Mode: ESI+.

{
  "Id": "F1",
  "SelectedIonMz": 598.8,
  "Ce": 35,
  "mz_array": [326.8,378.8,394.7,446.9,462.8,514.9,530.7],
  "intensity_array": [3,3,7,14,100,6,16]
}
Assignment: Reads as inorganic or metal-containing ion. Eluted at 637 s.

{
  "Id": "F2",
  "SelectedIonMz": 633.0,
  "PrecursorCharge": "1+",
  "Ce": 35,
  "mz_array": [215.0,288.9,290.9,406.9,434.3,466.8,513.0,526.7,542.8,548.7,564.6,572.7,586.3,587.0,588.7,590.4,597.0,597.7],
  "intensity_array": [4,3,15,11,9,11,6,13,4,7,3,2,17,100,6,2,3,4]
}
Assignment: Reads as inorganic or metal-containing ion. Eluted at 679 s.

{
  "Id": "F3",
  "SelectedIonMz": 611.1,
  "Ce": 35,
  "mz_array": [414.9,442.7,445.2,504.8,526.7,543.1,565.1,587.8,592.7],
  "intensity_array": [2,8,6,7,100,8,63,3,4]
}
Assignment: Reads as inorganic or metal-containing ion. The spectrum may be mixed. Eluted at 675 s.

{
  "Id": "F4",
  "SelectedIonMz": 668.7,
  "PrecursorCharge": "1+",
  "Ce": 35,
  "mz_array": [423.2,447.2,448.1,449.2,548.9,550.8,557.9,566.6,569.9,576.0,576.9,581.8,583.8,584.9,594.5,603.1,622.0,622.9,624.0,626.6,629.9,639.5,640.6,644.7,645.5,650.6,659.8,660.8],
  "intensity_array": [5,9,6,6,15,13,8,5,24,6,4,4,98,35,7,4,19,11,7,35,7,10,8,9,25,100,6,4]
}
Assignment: Reads as inorganic or metal-containing ion. Eluted at 670 s.

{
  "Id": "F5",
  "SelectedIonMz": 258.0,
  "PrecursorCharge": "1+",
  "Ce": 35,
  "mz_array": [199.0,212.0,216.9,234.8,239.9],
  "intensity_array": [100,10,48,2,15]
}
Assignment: Reads as inorganic or metal-containing ion. Eluted at 578 s.

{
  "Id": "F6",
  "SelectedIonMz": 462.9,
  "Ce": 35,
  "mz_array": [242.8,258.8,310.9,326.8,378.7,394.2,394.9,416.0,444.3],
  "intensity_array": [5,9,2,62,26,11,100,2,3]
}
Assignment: Reads as inorganic or metal-containing ion. Eluted at 633 s.

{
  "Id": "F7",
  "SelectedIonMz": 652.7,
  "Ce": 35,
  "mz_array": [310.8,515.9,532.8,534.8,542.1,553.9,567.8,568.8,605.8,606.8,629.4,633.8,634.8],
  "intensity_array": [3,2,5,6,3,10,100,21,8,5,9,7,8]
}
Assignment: Reads as inorganic or metal-containing ion. Eluted at 672 s.

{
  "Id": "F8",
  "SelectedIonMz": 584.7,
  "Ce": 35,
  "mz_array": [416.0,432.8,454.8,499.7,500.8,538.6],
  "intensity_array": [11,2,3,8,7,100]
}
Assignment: Reads as inorganic or metal-containing ion. Eluted at 669 s.

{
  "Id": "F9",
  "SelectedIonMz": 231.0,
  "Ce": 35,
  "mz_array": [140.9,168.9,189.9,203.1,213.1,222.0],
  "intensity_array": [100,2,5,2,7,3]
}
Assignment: Reads as inorganic or metal-containing ion. Eluted at 1271 s.

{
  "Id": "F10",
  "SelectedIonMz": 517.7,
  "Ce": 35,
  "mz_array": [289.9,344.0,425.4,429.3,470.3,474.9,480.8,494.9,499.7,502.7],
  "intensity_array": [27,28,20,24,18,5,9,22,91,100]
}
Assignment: Reads as inorganic or metal-containing ion. The spectrum may be mixed. Eluted at 529 s.

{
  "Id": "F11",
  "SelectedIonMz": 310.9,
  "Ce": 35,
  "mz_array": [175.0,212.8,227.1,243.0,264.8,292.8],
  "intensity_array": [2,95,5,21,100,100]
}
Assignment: Reads as inorganic or metal-containing ion. Eluted at 671 s.

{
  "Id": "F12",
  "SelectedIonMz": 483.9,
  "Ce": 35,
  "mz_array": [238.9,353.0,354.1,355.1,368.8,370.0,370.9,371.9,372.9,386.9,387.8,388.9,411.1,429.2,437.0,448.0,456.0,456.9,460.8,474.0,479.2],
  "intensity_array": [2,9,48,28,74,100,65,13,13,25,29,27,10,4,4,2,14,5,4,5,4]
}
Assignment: Reads as inorganic or metal-containing ion. The spectrum may be mixed. Eluted at 568 s.

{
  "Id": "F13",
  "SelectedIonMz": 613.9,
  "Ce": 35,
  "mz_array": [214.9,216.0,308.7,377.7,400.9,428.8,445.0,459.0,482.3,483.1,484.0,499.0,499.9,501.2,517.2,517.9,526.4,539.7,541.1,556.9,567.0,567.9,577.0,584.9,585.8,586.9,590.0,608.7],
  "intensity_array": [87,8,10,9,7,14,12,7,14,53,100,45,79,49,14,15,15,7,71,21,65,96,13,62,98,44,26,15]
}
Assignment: Reads as inorganic or metal-containing ion. The spectrum may be mixed. Eluted at 596 s.

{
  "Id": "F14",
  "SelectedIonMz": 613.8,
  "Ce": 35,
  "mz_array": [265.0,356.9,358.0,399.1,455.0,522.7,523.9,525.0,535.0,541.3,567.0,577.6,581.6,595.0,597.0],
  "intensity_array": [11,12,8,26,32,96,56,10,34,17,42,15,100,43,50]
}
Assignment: Reads as inorganic or metal-containing ion. The spectrum may be mixed. Eluted at 538 s.

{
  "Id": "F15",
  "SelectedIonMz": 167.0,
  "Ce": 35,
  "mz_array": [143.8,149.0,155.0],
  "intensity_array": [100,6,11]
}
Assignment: Reads as inorganic or metal-containing ion. Eluted at 554 s.

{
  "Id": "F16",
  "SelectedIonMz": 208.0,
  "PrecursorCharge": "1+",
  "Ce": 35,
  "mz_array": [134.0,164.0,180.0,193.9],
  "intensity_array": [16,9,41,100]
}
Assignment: Reads as inorganic or metal-containing ion. Eluted at 573 s.

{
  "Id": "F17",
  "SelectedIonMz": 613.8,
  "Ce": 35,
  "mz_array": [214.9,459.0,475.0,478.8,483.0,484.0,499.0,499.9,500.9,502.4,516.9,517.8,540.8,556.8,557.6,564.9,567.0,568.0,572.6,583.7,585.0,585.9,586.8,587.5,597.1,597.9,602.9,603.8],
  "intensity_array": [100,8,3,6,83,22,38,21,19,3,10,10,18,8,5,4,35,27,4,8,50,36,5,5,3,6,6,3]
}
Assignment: Reads as inorganic or metal-containing ion. Eluted at 596 s.

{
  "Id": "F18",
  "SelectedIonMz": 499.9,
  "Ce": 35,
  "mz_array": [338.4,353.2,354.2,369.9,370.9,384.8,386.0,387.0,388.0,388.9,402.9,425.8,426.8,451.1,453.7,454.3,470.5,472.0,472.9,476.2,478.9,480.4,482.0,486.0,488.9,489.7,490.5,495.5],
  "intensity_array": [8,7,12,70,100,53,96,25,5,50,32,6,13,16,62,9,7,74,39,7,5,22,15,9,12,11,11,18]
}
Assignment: Reads as inorganic or metal-containing ion. Eluted at 560 s.

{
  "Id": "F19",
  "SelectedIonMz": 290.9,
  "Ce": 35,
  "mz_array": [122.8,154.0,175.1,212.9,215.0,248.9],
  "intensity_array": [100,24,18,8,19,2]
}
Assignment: Reads as inorganic or metal-containing ion. Eluted at 678 s.

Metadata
Listed for the study as a whole: food metagenome, blank sample
MS platform: LTQ-FT (Thermo Fisher Scientific)
Sample: organism: food metagenome; food: Yogurt
Title: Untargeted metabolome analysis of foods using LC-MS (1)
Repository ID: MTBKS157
